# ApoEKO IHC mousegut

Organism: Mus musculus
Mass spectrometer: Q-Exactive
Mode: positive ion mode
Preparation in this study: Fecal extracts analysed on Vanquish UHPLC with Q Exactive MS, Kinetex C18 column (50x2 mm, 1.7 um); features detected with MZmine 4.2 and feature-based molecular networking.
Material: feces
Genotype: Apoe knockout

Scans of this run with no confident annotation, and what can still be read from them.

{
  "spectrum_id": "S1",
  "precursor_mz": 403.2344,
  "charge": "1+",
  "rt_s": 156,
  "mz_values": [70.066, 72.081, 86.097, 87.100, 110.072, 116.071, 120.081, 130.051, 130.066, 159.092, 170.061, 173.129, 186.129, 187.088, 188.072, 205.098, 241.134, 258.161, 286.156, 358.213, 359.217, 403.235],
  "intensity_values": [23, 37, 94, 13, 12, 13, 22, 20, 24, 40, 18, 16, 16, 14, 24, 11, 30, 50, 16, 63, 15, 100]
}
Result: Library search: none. Tentative formulas, best first: C21H31N4O4+ (score 0.49, explains 93%). Mass differences fit CH3NO to 358.213. Small ions: 173.129 C8H17N2O2+, 159.092 C10H11N2+, 130.066 C9H8N+, 130.051 C5H8NO3+, 120.081 C8H10N+, 116.071 C5H10NO2+, 86.097 C5H12N+, 72.081 C4H10N+, 70.066 C4H8N+. Possible markers: 159.092 (tryptophan immonium), 130.066 (indole methylene), 120.081 (phenylalanine immonium).

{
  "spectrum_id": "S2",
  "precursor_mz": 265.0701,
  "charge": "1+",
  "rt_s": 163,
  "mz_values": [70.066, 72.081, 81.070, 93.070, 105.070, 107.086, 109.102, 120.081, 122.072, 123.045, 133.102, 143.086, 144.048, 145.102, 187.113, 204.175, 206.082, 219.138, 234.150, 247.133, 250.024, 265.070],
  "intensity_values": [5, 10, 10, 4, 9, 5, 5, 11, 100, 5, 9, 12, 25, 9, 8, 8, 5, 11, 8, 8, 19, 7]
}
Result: [M+Na]+ of C12H10N4O2; best candidate, uncertain: lumichrome, Cc1cc2nc3[nH]c(=O)[nH]c(=O)c3nc2cc1C. Likely class: Pteridines and derivatives. Another ion of the same compound would help confirm this.
Assigned peaks: 105.070 = C8H9+ | 122.072 = C6H8N3+ | 123.045 = C7H7O2+ | 265.070 = C12H10N4NaO2+ (precursor)

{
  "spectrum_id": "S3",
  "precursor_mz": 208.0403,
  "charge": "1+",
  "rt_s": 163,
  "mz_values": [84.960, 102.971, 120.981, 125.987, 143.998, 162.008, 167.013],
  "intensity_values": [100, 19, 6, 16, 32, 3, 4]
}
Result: Probably not a sample metabolite as such: calcium adduct ion, CaC7H10N3O2+.

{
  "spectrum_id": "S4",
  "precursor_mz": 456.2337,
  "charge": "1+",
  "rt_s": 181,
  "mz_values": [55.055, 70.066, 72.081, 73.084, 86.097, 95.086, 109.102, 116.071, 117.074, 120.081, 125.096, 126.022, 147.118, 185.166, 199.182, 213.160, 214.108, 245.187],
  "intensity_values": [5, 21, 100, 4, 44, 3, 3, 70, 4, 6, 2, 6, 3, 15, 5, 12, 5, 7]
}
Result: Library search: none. Tentative formulas, best first: C21H34N3O8+ (score 0.12, explains 90%). Small ions: 120.081 C8H10N+, 116.071 C5H10NO2+, 86.097 C5H12N+, 72.081 C4H10N+, 70.066 C4H8N+. Possible markers: 86.097 (leucine or isoleucine immonium), 70.066 (proline immonium).

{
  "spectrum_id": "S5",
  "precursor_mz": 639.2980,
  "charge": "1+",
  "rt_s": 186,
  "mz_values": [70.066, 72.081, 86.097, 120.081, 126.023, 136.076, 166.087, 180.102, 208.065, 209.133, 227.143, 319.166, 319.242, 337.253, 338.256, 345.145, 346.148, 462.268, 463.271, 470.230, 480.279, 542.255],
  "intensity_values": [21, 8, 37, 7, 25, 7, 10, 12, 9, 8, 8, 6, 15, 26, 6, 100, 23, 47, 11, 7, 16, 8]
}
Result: Ion formula probably C28H51N2O10S2+.
Assigned peaks: 70.066 = C4H8N+ | 72.081 = C4H10N+ | 86.097 = C5H12N+ | 120.081 = C8H10N+ | 126.023 = C2H8NO3S+ | 136.076 = C8H10NO+ | 166.087 = C9H12NO2+ | 180.102 = C10H14NO2+ | 208.065 = C7H14NO4S+ | 227.143 = C16H19O+ | 319.166 = C17H23N2O4+ | 462.268 = C26H40NO4S+ | 480.279 = C26H42NO5S+

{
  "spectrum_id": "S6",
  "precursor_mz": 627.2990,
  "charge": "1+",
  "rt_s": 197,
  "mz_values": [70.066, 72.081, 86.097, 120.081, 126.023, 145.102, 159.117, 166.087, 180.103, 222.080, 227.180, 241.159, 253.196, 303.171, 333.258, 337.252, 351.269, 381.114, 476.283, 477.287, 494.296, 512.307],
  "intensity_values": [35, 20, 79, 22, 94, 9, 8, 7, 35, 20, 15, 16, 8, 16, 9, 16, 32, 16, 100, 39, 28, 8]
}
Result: Ion C27H51N2O10S2+, likely [M+NH4]+ of C27H47NO10S2; structure open. Likely class: Steroids and steroid derivatives.
Assigned peaks: 70.066 = C4H8N+ | 72.081 = C4H10N+ | 86.097 = C5H12N+ | 120.081 = C8H10N+ | 126.023 = C2H8NO3S+ | 145.102 = C11H13+ | 159.117 = C12H15+ | 166.087 = C9H12NO2+ | 180.103 = C10H14NO2+ | 222.080 = C8H16NO4S+ | 227.180 = C17H23+ | 241.159 = C17H21O+ | 253.196 = C19H25+ | 303.171 = C17H23N2O3+ | 512.307 = C24H50NO6S2+

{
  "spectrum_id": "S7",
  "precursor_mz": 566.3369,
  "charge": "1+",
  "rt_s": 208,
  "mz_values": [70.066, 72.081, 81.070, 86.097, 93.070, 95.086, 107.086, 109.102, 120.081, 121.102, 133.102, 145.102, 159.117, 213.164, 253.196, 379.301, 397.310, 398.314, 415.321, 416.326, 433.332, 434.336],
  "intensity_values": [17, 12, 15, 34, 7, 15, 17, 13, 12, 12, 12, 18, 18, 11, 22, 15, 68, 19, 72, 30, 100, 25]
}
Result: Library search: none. No formula scored well. Small ions: 159.117 C12H15+, 145.102 C11H13+, 133.102 C10H13+, 121.102 C9H13+, 120.081 C8H10N+, 109.102 C8H13+, 107.086 C8H11+, 95.086 C7H11+, 93.070 C7H9+, 86.097 C5H12N+, 81.070 C6H9+, 72.081 C4H10N+, 70.066 C4H8N+. Possible markers: 86.097 (leucine or isoleucine immonium), 70.066 (proline immonium).

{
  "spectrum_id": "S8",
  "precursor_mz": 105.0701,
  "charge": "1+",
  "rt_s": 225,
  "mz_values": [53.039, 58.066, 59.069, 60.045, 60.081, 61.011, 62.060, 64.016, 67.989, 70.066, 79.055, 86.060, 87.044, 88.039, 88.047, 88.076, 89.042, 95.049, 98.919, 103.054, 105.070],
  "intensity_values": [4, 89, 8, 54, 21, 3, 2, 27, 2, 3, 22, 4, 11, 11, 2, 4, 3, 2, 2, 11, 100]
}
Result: Ion formula probably C8H9+. May be an in-source fragment.

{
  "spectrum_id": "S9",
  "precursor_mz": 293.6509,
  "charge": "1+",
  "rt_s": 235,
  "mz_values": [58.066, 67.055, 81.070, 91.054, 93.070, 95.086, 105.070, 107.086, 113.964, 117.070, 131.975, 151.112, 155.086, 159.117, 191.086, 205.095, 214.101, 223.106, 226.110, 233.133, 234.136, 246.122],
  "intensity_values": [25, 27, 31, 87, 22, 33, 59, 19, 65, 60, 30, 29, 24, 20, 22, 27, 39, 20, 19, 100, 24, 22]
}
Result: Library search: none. No formula scored well. Small ions: 93.070 C7H9+, 91.054 C7H7+, 81.070 C6H9+, 67.055 C5H7+, 58.066 C3H8N+. Possible markers: 91.054 (benzyl or tropylium).

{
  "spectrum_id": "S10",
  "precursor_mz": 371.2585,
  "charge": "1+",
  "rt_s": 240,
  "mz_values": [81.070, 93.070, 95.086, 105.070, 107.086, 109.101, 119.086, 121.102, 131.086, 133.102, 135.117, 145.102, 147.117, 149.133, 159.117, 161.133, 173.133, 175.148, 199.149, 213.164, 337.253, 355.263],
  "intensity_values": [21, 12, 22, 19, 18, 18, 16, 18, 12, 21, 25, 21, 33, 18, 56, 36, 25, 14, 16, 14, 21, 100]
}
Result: Composition C24H35O3+; not identified further.
Assigned peaks: 81.070 = C6H9+ | 93.070 = C7H9+ | 95.086 = C7H11+ | 105.070 = C8H9+ | 107.086 = C8H11+ | 109.101 = C8H13+ | 119.086 = C9H11+ | 121.102 = C9H13+ | 131.086 = C10H11+ | 133.102 = C10H13+ | 135.117 = C10H15+ | 145.102 = C11H13+ | 147.117 = C11H15+ | 149.133 = C11H17+ | 159.117 = C12H15+ | 161.133 = C12H17+ | 173.133 = C13H17+ | 175.148 = C13H19+ | 199.149 = C15H19+ | 213.164 = C16H21+

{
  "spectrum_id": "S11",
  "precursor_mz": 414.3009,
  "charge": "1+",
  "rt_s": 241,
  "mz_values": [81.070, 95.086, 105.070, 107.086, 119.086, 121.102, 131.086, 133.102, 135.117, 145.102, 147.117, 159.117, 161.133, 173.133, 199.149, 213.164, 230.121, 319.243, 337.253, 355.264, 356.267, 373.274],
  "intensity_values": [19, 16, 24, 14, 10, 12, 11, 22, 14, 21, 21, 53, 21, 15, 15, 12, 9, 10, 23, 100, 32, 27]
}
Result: [M+H-2H2O]+ of C26H43NO5; a weak lead is Glycoursodeoxycholic acid, CC(CCC(=O)NCC(=O)O)C1CCC2C3C(O)CC4CC(O)CCC4(C)C3CCC12C or something close to it.
Assigned peaks: 81.070 = C6H9+ | 95.086 = C7H11+ | 105.070 = C8H9+ | 107.086 = C8H11+ | 119.086 = C9H11+ | 121.102 = C9H13+ | 131.086 = C10H11+ | 133.102 = C10H13+ | 135.117 = C10H15+ | 145.102 = C11H13+ | 147.117 = C11H15+ | 159.117 = C12H15+ | 161.133 = C12H17+ | 173.133 = C13H17+ | 199.149 = C15H19+ | 213.164 = C16H21+ | 319.243 = C24H31+ (loss of C2H9NO3) | 337.253 = C24H33O+ (loss of C2H7NO2) | 355.264 = C24H35O2+ (loss of C2H5NO) | 373.274 = C24H37O3+ (loss of C2H3N)
Chance of each structure: Glycoursodeoxycholic acid, CC(CCC(=O)NCC(=O)O)C1CCC2C3C(O)CC4CC(O)CCC4(C)C3CCC12C as [M+H-2H2O]+: 20% | Glycohyodeoxycholic acid, CC(CCC(=O)NCC(=O)O)C1CCC2C3CC(O)C4CC(O)CCC4(C)C3CCC12C as [M+H-2H2O]+: 8% | CC(CCC(=O)O)C1CCC2C3C(O)CC4CC(OC(=O)CN)CCC4(C)C3CCC12C as [M+H-2H2O]+: 7% | CC(CCC(=O)NCC(=O)O)C1CCC2C3CC=C4CC(O)CCC4(C)C3CCC12C as [M+H-H2O]+: 4% | not listed: 61%

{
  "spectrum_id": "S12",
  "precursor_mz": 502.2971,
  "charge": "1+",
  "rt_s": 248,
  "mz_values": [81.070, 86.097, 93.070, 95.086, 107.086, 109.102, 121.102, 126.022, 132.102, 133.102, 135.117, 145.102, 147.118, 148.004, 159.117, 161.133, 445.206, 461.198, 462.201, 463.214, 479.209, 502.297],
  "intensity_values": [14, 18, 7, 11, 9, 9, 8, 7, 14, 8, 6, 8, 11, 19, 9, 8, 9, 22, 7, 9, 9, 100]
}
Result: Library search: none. No formula scored well. Small ions: 161.133 C12H17+, 159.117 C12H15+, 147.118 C11H15+, 145.102 C11H13+, 135.117 C10H15+, 133.102 C10H13+, 132.102 C6H14NO2+, 121.102 C9H13+, 109.102 C8H13+, 107.086 C8H11+, 95.086 C7H11+, 93.070 C7H9+, 86.097 C5H12N+, 81.070 C6H9+. Possible markers: 86.097 (leucine or isoleucine immonium).

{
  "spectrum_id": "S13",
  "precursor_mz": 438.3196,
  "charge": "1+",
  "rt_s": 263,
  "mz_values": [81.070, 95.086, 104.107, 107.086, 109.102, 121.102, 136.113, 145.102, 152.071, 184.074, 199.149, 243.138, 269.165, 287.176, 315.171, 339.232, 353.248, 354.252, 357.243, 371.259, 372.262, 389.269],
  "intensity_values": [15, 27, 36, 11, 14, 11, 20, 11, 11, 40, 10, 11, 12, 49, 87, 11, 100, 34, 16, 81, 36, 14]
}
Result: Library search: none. No formula scored well. Small ions: 152.071 C8H10NO2+, 145.102 C11H13+, 136.113 C9H14N+, 121.102 C9H13+, 109.102 C8H13+, 107.086 C8H11+, 104.107 C5H14NO+, 95.086 C7H11+, 81.070 C6H9+. Possible markers: 104.107 (choline).

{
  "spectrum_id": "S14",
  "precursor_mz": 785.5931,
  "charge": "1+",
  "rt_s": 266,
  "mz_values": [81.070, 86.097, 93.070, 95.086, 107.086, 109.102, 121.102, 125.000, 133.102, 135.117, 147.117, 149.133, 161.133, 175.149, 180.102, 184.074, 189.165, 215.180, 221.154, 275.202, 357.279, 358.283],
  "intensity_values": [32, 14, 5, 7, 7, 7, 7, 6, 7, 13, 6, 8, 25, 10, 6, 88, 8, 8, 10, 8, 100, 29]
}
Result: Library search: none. No formula scored well. Small ions: 161.133 C12H17+, 149.133 C11H17+, 147.117 C11H15+, 135.117 C10H15+, 133.102 C10H13+, 121.102 C9H13+, 109.102 C8H13+, 107.086 C8H11+, 95.086 C7H11+, 93.070 C7H9+, 86.097 C5H12N+, 81.070 C6H9+.

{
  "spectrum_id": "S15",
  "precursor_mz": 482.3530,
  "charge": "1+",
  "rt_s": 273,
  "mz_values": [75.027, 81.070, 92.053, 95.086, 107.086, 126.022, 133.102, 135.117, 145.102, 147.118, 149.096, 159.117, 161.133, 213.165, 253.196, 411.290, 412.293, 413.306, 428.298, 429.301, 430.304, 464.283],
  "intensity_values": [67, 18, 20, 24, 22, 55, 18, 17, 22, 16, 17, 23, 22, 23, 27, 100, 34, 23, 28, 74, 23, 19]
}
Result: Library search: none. No formula scored well. Small ions: 161.133 C12H17+, 159.117 C12H15+, 149.096 C10H13O+, 147.118 C11H15+, 145.102 C11H13+, 135.117 C10H15+, 133.102 C10H13+, 107.086 C8H11+, 95.086 C7H11+, 81.070 C6H9+.
